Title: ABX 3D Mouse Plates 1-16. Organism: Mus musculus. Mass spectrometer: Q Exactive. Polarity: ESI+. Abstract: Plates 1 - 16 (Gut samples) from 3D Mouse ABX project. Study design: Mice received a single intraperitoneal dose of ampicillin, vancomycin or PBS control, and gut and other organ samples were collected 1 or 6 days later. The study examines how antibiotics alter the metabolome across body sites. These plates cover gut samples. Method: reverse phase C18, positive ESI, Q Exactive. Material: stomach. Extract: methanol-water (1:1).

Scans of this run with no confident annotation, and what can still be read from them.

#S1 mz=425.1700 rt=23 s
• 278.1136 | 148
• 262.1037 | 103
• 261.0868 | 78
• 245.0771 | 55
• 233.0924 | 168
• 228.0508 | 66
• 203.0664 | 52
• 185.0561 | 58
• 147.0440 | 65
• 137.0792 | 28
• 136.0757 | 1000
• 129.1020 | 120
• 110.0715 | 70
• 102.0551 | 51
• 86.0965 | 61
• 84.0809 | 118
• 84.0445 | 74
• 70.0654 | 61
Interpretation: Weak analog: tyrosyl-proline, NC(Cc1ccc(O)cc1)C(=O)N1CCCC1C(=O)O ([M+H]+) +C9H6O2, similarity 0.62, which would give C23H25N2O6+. Tentative formulas, best first: C15H29N4O8S+, score 0.23. Fragments with one fitting formula: 136.0757 C8H10NO+, 129.1020 C6H13N2O+, 110.0715 C5H8N3+, 102.0551 C4H8NO2+, 86.0965 C5H12N+, 84.0809 C5H10N+, 84.0445 C4H6NO+, 70.0654 C4H8N+. Commonly read as 136.0757 (tyrosine immonium), though other structures fit.

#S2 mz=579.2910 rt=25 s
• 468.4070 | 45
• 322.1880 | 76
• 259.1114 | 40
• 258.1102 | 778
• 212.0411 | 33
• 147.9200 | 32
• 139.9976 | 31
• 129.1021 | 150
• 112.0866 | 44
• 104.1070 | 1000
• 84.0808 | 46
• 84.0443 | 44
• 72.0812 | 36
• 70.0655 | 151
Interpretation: Tentative formulas, best first: C29H43N2O10+, score 0.39. Fragments with one fitting formula: 129.1021 C6H13N2O+, 104.1070 C5H14NO+, 70.0655 C4H8N+. Commonly read as 104.1070 (choline), 70.0655 (proline immonium), though other structures fit.

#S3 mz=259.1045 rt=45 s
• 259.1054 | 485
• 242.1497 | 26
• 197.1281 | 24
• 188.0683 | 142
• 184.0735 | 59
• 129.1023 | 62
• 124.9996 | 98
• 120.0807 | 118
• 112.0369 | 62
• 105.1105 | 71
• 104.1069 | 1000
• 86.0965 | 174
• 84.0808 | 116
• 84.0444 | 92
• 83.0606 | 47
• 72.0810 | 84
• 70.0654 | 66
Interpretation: Composition C12H16N2NaO3+; not identified further. This ion alone may not settle the call.

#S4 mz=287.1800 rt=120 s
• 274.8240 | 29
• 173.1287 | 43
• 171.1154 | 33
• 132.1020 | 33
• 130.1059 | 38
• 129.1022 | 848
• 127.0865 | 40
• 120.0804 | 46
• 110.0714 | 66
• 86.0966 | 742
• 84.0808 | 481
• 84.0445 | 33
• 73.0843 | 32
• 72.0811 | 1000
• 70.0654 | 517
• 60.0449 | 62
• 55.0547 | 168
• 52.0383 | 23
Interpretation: Fragments with one fitting formula: 129.1022 C6H13N2O+, 86.0966 C5H12N+, 84.0808 C5H10N+, 72.0811 C4H10N+, 70.0654 C4H8N+, 60.0449 C2H6NO+, 55.0547 C4H7+. Commonly read as 86.0966 (leucine or isoleucine immonium), 84.0808 (lysine or pipecolate immonium), 70.0654 (proline immonium), though other structures fit.

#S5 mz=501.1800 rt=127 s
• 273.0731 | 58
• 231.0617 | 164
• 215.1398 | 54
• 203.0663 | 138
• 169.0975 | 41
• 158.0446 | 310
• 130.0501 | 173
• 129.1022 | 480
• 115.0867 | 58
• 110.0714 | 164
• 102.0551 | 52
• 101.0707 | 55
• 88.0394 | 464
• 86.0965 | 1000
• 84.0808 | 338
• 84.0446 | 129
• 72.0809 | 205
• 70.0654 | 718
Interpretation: Tentative formulas, best first: C18H30N4NaO11+, score 0.18. Fragments with one fitting formula: 158.0446 C6H8NO4+, 130.0501 C5H8NO3+, 129.1022 C6H13N2O+, 115.0867 C5H11N2O+, 110.0714 C5H8N3+, 102.0551 C4H8NO2+, 101.0707 C4H9N2O+, 88.0394 C3H6NO2+, 86.0965 C5H12N+, 84.0808 C5H10N+, 84.0446 C4H6NO+, 72.0809 C4H10N+, 70.0654 C4H8N+. Commonly read as 110.0714 (histidine immonium), 86.0965 (leucine or isoleucine immonium), 84.0808 (lysine or pipecolate immonium), though other structures fit.

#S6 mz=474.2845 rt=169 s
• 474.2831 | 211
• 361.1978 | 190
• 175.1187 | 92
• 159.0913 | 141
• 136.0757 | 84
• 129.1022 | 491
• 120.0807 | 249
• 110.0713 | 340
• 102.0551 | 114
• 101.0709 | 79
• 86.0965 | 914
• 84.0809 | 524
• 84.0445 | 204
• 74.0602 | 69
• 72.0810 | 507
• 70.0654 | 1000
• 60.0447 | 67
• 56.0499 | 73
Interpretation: Fragments with one fitting formula: 159.0913 C10H11N2+, 136.0757 C8H10NO+, 129.1022 C6H13N2O+, 120.0807 C8H10N+, 110.0713 C5H8N3+, 102.0551 C4H8NO2+, 101.0709 C4H9N2O+, 86.0965 C5H12N+, 84.0809 C5H10N+, 84.0445 C4H6NO+, 74.0602 C3H8NO+, 72.0810 C4H10N+, 70.0654 C4H8N+, 60.0447 C2H6NO+, 56.0499 C3H6N+. Commonly read as 120.0807 (phenylalanine immonium), 110.0713 (histidine immonium), 86.0965 (leucine or isoleucine immonium), though other structures fit.

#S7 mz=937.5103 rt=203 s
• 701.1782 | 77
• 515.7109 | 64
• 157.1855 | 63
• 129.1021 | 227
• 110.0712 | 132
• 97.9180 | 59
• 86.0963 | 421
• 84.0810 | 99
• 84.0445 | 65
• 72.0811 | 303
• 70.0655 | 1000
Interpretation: Fragments with one fitting formula: 129.1021 C6H13N2O+, 110.0712 C5H8N3+, 86.0963 C5H12N+, 84.0810 C5H10N+, 84.0445 C4H6NO+, 72.0811 C4H10N+, 70.0655 C4H8N+. Commonly read as 86.0963 (leucine or isoleucine immonium), 70.0655 (proline immonium), though other structures fit.

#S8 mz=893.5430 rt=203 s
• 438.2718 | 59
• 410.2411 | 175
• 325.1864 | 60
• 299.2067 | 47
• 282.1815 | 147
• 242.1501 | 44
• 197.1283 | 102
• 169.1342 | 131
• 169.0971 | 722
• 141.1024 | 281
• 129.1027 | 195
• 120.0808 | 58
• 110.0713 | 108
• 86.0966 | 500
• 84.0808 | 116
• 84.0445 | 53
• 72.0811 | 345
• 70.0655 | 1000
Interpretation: Fragments with one fitting formula: 169.0971 C8H13N2O2+, 141.1024 C7H13N2O+, 129.1027 C6H13N2O+, 120.0808 C8H10N+, 110.0713 C5H8N3+, 86.0966 C5H12N+, 84.0808 C5H10N+, 84.0445 C4H6NO+, 72.0811 C4H10N+, 70.0655 C4H8N+. Commonly read as 86.0966 (leucine or isoleucine immonium), 70.0655 (proline immonium), though other structures fit.

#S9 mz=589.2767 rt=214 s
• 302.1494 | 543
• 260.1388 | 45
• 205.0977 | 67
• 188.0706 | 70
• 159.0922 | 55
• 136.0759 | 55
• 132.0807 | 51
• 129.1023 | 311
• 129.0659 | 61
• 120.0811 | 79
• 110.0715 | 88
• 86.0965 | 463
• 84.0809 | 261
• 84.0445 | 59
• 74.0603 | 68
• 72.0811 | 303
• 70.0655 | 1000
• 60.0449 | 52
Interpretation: Tentative composition C31H37N6O6+.
Peak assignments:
  m/z 60.0449 C2H6NO+
  m/z 70.0655 C4H8N+
  m/z 72.0811 C4H10N+
  m/z 74.0603 C3H8NO+
  m/z 84.0445 C4H6NO+
  m/z 84.0809 C5H10N+
  m/z 86.0965 C5H12N+
  m/z 110.0715 C5H8N3+
  m/z 120.0811 C8H10N+
  m/z 129.0659 C5H9N2O2+
  m/z 129.1023 C6H13N2O+
  m/z 132.0807 C9H10N+
  m/z 136.0759 C8H10NO+
  m/z 159.0922 C10H11N2+
  m/z 188.0706 C11H10NO2+
  m/z 205.0977 C11H13N2O2+
  m/z 260.1388 C14H18N3O2+
  m/z 302.1494 C16H20N3O3+
Ranked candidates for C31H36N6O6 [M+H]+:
  CC(O)C(N)C(=O)NC(Cc1c[nH]c2ccccc12)C(=O)N1CCCC1C(=O)NC(Cc1c[nH]c2ccccc12)C(=O)O (in silico) 0.11
  none of these 0.89

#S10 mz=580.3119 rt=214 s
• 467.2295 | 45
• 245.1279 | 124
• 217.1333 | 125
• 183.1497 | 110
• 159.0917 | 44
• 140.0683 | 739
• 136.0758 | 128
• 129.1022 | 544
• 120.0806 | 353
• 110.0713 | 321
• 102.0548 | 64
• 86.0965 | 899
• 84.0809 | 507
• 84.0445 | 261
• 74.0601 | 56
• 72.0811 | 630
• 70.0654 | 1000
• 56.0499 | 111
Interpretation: Fragments with one fitting formula: 136.0758 C8H10NO+, 129.1022 C6H13N2O+, 120.0806 C8H10N+, 110.0713 C5H8N3+, 102.0548 C4H8NO2+, 86.0965 C5H12N+, 84.0809 C5H10N+, 84.0445 C4H6NO+, 74.0601 C3H8NO+, 72.0811 C4H10N+, 70.0654 C4H8N+, 56.0499 C3H6N+. Commonly read as 120.0806 (phenylalanine immonium), 110.0713 (histidine immonium), 86.0965 (leucine or isoleucine immonium), though other structures fit.

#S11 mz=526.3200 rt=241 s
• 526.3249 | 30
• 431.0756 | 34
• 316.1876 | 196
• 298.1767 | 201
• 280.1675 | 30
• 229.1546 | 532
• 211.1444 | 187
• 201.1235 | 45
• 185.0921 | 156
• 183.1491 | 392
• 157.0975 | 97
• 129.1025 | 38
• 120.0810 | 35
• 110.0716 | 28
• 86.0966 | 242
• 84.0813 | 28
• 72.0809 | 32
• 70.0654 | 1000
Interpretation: Fragments with one fitting formula: 157.0975 C7H13N2O2+, 86.0966 C5H12N+, 70.0654 C4H8N+. Commonly read as 86.0966 (leucine or isoleucine immonium), 70.0654 (proline immonium), though other structures fit.

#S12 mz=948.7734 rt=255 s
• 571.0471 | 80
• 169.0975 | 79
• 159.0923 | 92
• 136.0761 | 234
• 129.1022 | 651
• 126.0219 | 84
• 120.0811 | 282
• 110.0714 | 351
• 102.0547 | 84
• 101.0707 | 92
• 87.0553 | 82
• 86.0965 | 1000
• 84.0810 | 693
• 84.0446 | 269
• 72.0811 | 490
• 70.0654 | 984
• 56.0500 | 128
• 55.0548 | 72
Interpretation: Fragments with one fitting formula: 169.0975 C8H13N2O2+, 136.0761 C8H10NO+, 129.1022 C6H13N2O+, 120.0811 C8H10N+, 110.0714 C5H8N3+, 102.0547 C4H8NO2+, 101.0707 C4H9N2O+, 87.0553 C3H7N2O+, 86.0965 C5H12N+, 84.0810 C5H10N+, 84.0446 C4H6NO+, 72.0811 C4H10N+, 70.0654 C4H8N+, 56.0500 C3H6N+, 55.0548 C4H7+. Commonly read as 136.0761 (tyrosine immonium), 120.0811 (phenylalanine immonium), 110.0714 (histidine immonium), though other structures fit.

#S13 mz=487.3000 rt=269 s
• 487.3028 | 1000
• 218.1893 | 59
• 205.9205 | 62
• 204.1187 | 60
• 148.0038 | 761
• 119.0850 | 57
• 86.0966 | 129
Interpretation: Fragments with one fitting formula: 119.0850 C9H11+, 86.0966 C5H12N+. Commonly read as 86.0966 (leucine or isoleucine immonium), though other structures fit.

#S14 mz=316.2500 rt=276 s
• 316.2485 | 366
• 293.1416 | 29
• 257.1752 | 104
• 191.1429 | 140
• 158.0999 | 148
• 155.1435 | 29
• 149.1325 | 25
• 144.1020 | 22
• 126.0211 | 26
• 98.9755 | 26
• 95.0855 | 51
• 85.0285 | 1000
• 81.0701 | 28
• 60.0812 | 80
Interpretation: Fragments with one fitting formula: 95.0855 C7H11+, 85.0285 C4H5O2+, 60.0812 C3H10N+. Commonly read as 85.0285 (the acylcarnitine marker), though other structures fit.

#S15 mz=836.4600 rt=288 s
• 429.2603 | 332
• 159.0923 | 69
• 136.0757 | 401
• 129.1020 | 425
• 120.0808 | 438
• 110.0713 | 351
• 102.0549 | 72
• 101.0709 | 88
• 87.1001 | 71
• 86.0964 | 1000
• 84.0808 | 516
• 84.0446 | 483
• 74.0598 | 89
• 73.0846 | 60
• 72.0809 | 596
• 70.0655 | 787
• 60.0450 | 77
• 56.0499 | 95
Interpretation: Fragments with one fitting formula: 136.0757 C8H10NO+, 129.1020 C6H13N2O+, 120.0808 C8H10N+, 110.0713 C5H8N3+, 102.0549 C4H8NO2+, 101.0709 C4H9N2O+, 86.0964 C5H12N+, 84.0808 C5H10N+, 84.0446 C4H6NO+, 74.0598 C3H8NO+, 72.0809 C4H10N+, 70.0655 C4H8N+, 56.0499 C3H6N+. Commonly read as 136.0757 (tyrosine immonium), 120.0808 (phenylalanine immonium), 110.0713 (histidine immonium), though other structures fit.

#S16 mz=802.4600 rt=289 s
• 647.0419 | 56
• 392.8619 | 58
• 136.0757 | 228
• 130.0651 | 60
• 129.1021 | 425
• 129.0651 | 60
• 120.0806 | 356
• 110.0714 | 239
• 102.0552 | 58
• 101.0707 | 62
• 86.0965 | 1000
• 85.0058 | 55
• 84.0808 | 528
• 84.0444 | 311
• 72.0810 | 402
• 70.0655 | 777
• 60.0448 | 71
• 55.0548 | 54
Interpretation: Fragments with one fitting formula: 136.0757 C8H10NO+, 130.0651 C9H8N+, 129.1021 C6H13N2O+, 120.0806 C8H10N+, 110.0714 C5H8N3+, 102.0552 C4H8NO2+, 101.0707 C4H9N2O+, 86.0965 C5H12N+, 84.0808 C5H10N+, 84.0444 C4H6NO+, 72.0810 C4H10N+, 70.0655 C4H8N+, 60.0448 C2H6NO+. Commonly read as 136.0757 (tyrosine immonium), 120.0806 (phenylalanine immonium), 110.0714 (histidine immonium), though other structures fit.

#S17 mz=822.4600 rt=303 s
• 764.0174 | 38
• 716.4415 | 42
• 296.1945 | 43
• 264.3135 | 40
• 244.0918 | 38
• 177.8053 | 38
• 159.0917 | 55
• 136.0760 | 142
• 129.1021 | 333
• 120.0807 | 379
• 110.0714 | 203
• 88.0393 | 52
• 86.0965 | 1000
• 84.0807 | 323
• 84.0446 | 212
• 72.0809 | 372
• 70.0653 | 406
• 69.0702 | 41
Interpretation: Fragments with one fitting formula: 159.0917 C10H11N2+, 136.0760 C8H10NO+, 129.1021 C6H13N2O+, 120.0807 C8H10N+, 110.0714 C5H8N3+, 88.0393 C3H6NO2+, 86.0965 C5H12N+, 84.0807 C5H10N+, 84.0446 C4H6NO+, 72.0809 C4H10N+, 70.0653 C4H8N+. Commonly read as 120.0807 (phenylalanine immonium), 110.0714 (histidine immonium), 86.0965 (leucine or isoleucine immonium), though other structures fit.

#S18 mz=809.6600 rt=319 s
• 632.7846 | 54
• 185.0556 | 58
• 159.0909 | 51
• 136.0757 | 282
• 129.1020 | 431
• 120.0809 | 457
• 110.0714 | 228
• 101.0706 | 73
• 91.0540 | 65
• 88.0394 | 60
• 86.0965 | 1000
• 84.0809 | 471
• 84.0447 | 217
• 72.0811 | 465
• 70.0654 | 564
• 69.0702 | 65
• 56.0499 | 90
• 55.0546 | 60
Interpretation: Fragments with one fitting formula: 136.0757 C8H10NO+, 129.1020 C6H13N2O+, 120.0809 C8H10N+, 110.0714 C5H8N3+, 101.0706 C4H9N2O+, 91.0540 C7H7+, 88.0394 C3H6NO2+, 86.0965 C5H12N+, 84.0809 C5H10N+, 84.0447 C4H6NO+, 72.0811 C4H10N+, 70.0654 C4H8N+, 69.0702 C5H9+, 56.0499 C3H6N+, 55.0546 C4H7+. Commonly read as 136.0757 (tyrosine immonium), 120.0809 (phenylalanine immonium), 110.0714 (histidine immonium), though other structures fit.

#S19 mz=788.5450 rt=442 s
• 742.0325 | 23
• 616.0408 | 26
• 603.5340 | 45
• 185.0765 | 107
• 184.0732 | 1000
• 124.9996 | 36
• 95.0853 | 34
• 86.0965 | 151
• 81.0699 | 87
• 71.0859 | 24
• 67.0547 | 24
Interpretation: Likely the lipid PS 36:2 (C42H78NO10P, [M+H]+).
Peak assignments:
  m/z 81.0699 C6H9+
  m/z 86.0965 C5H12N+
  m/z 184.0732 C5H15NO4P+
  m/z 603.5340 C39H71O4+ (loss of C3H8NO6P)
